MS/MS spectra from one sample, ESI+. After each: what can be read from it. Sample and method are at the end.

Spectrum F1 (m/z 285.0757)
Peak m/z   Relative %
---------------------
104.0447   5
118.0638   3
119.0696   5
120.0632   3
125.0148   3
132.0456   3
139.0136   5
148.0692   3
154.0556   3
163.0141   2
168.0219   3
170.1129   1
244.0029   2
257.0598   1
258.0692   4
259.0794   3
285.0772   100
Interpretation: Low-mass fragments fit 119.0696 C5H11O3+. Observed at 16.5 min.

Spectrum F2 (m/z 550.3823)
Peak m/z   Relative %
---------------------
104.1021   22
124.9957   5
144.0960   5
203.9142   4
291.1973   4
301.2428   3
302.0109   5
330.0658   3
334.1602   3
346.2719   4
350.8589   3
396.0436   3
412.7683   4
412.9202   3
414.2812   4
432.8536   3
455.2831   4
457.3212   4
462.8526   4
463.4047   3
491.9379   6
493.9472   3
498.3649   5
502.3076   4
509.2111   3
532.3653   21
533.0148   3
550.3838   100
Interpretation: Tentative composition C28H57NO7P+. Observed at 17.6 min.

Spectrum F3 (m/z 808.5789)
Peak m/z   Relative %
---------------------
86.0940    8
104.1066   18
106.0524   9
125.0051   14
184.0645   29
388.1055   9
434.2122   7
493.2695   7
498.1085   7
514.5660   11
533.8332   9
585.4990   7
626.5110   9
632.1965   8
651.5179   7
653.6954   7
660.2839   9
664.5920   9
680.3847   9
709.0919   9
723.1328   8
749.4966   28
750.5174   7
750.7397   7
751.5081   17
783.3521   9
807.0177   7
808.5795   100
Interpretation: A weak lead: PC 36:2, C44H84NO8P, [M+Na]+. Observed at 16.8 min.

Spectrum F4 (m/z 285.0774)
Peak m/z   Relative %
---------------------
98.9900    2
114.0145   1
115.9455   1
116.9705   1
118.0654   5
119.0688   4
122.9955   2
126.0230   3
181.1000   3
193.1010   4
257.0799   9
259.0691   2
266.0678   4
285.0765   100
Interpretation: Low-mass fragments fit 119.0688 C5H11O3+, 118.0654 C8H8N+. Observed at 17.5 min.

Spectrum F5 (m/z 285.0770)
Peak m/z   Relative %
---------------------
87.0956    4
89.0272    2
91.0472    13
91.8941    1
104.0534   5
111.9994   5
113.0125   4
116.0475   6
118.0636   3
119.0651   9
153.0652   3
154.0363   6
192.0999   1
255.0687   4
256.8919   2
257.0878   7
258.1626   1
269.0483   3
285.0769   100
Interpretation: Fragments: 269.0483 C15H10ClN2O+, 255.0687 C15H12ClN2+, 118.0636 C8H8N+, 116.0475 C8H6N+. Tentative composition C16H14ClN2O+. Observed at 16.3 min.

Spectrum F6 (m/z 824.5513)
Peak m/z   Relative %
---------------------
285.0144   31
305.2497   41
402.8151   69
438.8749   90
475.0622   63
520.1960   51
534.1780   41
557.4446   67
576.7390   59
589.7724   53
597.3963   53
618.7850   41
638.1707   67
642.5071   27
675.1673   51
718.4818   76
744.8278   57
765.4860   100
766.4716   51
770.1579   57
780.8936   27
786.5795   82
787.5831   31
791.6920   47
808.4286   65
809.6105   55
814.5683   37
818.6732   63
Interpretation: Tentative composition C44H84KNO8P+. Another ion of the same compound would help confirm this. Some main peaks are unassigned, so the spectrum may be mixed. Observed at 17.0 min.

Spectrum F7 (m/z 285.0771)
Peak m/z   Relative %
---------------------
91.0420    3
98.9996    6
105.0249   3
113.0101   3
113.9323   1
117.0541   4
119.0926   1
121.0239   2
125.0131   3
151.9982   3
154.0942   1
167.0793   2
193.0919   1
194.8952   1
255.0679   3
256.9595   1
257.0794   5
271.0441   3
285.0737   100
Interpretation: Neutral losses: CH2O to 255.0679. Low-mass fragments fit 117.0541 C5H9O3+. Observed at 17.7 min.

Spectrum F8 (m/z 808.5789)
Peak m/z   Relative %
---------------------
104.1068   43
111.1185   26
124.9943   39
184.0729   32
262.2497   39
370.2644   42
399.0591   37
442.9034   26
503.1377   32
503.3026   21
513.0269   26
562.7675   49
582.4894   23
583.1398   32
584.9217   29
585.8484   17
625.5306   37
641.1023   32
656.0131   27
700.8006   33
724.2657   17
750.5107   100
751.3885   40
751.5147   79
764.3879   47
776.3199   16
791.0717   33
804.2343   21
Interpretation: The ion is C44H84NNaO8P+. Another ion of the same compound would help confirm this. Observed at 16.2 min.

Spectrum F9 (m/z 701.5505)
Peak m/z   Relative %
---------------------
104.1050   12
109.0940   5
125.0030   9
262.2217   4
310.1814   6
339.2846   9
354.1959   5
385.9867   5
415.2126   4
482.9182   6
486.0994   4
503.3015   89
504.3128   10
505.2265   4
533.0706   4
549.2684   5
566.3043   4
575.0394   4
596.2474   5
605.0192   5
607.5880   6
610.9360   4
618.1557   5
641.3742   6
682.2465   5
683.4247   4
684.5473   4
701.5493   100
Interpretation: Tentative composition C39H78N2O6P+. This scan alone may not settle the call. Observed at 17.9 min.

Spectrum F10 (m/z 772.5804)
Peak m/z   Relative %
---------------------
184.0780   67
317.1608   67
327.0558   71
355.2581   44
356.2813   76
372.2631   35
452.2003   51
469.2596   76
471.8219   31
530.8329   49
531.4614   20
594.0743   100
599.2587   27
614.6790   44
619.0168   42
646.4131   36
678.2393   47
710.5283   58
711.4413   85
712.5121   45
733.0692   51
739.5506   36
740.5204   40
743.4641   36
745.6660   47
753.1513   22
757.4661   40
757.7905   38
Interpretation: Peaks explained: 372.2631 C20H39NO3P+, 356.2813 C20H38NO4+, 355.2581 C17H40O5P+. Tentative composition C43H83NO8P+. Some main peaks are unassigned, so the spectrum may be mixed. Observed at 17.7 min.

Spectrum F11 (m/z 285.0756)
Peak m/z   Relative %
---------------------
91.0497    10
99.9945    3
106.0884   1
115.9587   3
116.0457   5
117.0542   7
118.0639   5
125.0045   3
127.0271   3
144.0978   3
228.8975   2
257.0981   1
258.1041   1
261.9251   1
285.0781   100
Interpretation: Low-mass fragments fit 117.0542 C5H9O3+. Observed at 16.4 min.

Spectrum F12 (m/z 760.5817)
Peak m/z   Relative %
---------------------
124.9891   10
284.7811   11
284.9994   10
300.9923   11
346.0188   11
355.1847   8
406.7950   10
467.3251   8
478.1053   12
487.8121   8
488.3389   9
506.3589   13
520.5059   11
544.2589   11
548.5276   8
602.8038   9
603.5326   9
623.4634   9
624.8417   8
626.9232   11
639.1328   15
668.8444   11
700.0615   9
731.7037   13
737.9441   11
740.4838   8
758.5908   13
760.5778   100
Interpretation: Tentative composition C42H83NO8P+. Observed at 17.4 min.

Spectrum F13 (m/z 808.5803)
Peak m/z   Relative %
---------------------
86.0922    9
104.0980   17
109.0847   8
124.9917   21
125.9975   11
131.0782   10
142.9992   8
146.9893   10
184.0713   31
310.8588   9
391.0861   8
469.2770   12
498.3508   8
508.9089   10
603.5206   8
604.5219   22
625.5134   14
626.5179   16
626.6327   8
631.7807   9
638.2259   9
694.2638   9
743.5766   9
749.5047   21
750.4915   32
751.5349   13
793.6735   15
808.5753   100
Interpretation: The ion is C44H84NNaO8P+. Another ion of the same compound would help confirm this. Observed at 17.9 min.

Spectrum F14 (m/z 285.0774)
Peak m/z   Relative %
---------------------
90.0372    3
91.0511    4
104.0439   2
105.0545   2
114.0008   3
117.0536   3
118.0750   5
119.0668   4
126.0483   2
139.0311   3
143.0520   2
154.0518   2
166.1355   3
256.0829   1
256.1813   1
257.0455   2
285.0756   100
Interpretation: Neutral losses: C2H4 to 257.0455. Low-mass fragments fit 117.0536 C5H9O3+. Observed at 16.9 min.

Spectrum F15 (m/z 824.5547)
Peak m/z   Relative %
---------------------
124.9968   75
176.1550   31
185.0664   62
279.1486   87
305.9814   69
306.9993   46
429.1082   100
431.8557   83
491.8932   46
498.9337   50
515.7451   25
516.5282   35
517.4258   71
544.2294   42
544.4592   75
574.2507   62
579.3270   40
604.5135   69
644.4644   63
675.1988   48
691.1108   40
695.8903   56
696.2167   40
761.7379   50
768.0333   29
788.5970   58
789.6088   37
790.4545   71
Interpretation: Tentative composition C44H84KNO8P+. Another ion of the same compound would help confirm this. Observed at 17.4 min.

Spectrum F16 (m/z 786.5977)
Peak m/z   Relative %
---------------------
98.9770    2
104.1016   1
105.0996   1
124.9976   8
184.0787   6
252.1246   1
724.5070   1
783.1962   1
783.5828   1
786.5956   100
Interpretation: The ion is C44H85NO8P+. Observed at 16.2 min.

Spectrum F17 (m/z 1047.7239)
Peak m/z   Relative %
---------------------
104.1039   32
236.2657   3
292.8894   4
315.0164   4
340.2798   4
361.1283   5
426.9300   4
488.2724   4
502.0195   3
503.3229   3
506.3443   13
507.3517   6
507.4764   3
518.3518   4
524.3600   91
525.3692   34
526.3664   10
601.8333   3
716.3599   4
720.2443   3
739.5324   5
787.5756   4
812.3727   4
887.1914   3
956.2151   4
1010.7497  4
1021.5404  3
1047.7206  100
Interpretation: The ion is C52H109N2O14P2+. This scan alone may not settle the call. Some main peaks are unassigned, so the spectrum may be mixed. Observed at 17.2 min.

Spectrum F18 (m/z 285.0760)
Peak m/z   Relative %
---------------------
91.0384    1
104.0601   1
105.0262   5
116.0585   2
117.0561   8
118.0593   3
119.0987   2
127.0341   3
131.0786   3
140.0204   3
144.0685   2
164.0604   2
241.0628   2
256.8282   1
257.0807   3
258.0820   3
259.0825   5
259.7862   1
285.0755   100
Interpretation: Neutral losses: CO to 257.0807. Low-mass fragments fit 91.0384 C3H7O3+. Observed at 16.2 min.

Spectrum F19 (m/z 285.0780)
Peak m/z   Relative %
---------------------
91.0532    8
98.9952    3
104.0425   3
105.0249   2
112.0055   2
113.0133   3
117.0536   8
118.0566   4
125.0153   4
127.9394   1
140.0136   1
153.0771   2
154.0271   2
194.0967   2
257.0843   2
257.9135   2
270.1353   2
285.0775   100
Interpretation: Neutral losses: CO to 257.0843. Low-mass fragments fit 117.0536 C5H9O3+. Observed at 16.2 min.

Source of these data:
Source: Homo sapiens
Instrument: micrOTOF-Q II
Sample: extract: acetonitrile-methanol (1:1); clinical group: COVID-19 (SARS-CoV-2), hospitalized; material: blood; method: reverse phase C18, ESI positive, micrOTOF-Q II
Project: Randomized clinical trial for the treatment of moderate to severe cases of the disease caused by the new coronavirus-2019 with chloroquine and placebo versus chloroquine and colchicine
Tags: SARS-CoV-2, Covid-19, chloroquine, colchicine, CoronaMassKB
